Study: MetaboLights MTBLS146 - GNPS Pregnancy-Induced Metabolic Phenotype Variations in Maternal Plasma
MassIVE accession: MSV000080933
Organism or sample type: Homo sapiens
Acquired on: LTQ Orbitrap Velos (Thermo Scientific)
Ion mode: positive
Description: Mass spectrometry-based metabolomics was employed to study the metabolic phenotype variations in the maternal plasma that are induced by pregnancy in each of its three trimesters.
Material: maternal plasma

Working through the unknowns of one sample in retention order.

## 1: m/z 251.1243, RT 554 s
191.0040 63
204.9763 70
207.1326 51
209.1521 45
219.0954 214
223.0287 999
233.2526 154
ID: Ion formula probably C12H20NaO4+. This ion alone may not settle the call. Some main peaks are unassigned, so the spectrum may be mixed.

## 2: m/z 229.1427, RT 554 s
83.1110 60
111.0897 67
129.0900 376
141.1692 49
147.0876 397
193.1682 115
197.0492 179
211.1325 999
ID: Ion formula probably C12H21O4+. Estimated probability 0.57.
Assigned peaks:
129.0900: C7H13O2+
211.1325: C12H19O3+ (H2O lost)

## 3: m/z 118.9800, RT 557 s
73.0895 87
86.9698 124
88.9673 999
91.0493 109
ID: Reads as inorganic or metal-containing ion. This scan alone may not settle the call. Estimated probability 0.78.

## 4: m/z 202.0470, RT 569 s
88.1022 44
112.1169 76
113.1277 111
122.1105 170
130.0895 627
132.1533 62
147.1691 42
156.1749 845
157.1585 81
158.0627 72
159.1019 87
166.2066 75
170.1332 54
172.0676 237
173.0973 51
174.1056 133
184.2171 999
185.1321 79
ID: Ion formula C9H9NNaO3+; adduct and structure open. This ion alone may not settle the call. Some main peaks are unassigned, so the spectrum may be mixed.

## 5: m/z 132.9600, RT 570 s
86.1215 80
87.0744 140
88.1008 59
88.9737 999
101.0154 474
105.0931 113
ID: Reads as inorganic or metal-containing ion. This scan alone may not settle the call. Estimated probability 0.78.

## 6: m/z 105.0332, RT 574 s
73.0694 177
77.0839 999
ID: Ion formula probably C7H5O+. This scan alone may not settle the call. Some main peaks are unassigned, so the spectrum may be mixed.

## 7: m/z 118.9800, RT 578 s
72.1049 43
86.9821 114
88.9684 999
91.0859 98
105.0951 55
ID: Reads as inorganic or metal-containing ion. This scan alone may not settle the call. Estimated probability 0.78.

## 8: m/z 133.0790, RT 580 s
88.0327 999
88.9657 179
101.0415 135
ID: Ion formula probably C5H13N2S+. This scan alone may not settle the call. Estimated probability 0.82.
Candidates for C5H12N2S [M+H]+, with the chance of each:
Tetramethylthiourea, CN(C)C(=S)N(C)C (0.30)
N,N'-Diethylthiourea, CCNC(=S)NCC (0.21)
3-ethyl-1,1-dimethylthiourea, CCNC(=S)N(C)C (0.04)
not listed (0.45)

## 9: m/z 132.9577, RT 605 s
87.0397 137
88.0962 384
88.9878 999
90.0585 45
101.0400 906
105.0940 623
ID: Reads as inorganic or metal-containing ion. This scan alone may not settle the call. Estimated probability 0.68.

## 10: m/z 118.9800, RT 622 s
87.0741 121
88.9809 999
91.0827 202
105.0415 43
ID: Reads as inorganic or metal-containing ion. This scan alone may not settle the call. Estimated probability 0.78.

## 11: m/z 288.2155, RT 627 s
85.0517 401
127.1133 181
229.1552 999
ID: Ion formula probably C15H30NO4+. This scan alone may not settle the call. Some main peaks are unassigned, so the spectrum may be mixed.

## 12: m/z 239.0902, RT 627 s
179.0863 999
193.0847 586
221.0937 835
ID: Ion formula probably C12H15O5+. This scan alone may not settle the call. Some main peaks are unassigned, so the spectrum may be mixed.

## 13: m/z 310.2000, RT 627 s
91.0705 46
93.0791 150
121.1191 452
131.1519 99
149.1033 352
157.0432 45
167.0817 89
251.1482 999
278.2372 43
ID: Ion formula probably C15H29NNaO4+. This ion alone may not settle the call. Estimated probability 0.63.

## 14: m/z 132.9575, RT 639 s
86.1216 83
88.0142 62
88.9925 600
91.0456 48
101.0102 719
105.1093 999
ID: Reads as inorganic or metal-containing ion. This scan alone may not settle the call. Estimated probability 0.72.

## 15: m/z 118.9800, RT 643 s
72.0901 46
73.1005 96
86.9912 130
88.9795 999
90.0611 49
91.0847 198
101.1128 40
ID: Reads as inorganic or metal-containing ion. This scan alone may not settle the call. Estimated probability 0.78.

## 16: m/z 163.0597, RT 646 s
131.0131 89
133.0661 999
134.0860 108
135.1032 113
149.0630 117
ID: Ion formula probably C6H11O5+. This scan alone may not settle the call. Some main peaks are unassigned, so the spectrum may be mixed.

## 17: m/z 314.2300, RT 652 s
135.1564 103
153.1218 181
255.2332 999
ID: Ion formula probably C17H32NO4+. This scan alone may not settle the call. Estimated probability 0.72.
Assigned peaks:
255.2332: C16H31O2+ (CHNO2 lost)

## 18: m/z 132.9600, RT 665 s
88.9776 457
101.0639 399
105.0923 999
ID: Reads as inorganic or metal-containing ion. This scan alone may not settle the call. Estimated probability 0.78.

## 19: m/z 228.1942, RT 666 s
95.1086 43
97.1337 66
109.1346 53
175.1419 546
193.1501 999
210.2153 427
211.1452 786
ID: Ion formula probably C13H26NO2+. This scan alone may not settle the call. Some main peaks are unassigned, so the spectrum may be mixed.

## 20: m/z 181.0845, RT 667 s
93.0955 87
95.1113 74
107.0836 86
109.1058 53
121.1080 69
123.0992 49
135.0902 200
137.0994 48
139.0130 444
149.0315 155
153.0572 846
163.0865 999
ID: Ion formula probably C10H13O3+. This scan alone may not settle the call. Some main peaks are unassigned, so the spectrum may be mixed.

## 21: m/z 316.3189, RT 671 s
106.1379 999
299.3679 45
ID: Ion formula probably C19H42NO2+. This scan alone may not settle the call. Some main peaks are unassigned, so the spectrum may be mixed.

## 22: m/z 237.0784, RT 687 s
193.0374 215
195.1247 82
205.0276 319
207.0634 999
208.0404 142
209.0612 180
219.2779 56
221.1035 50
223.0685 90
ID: Reads as siloxane background ion. This scan alone may not settle the call. Estimated probability 0.93.

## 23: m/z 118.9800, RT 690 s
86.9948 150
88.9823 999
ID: Reads as inorganic or metal-containing ion. This scan alone may not settle the call. Estimated probability 0.78.

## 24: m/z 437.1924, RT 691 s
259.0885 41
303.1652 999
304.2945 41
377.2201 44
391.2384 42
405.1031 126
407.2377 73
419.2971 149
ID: Ion formula probably C24H30NaO6+. This ion alone may not settle the call. Some main peaks are unassigned, so the spectrum may be mixed.

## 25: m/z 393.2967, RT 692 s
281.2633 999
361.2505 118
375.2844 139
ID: Ion formula probably C22H42NaO4+. This ion alone may not settle the call. Some main peaks are unassigned, so the spectrum may be mixed.
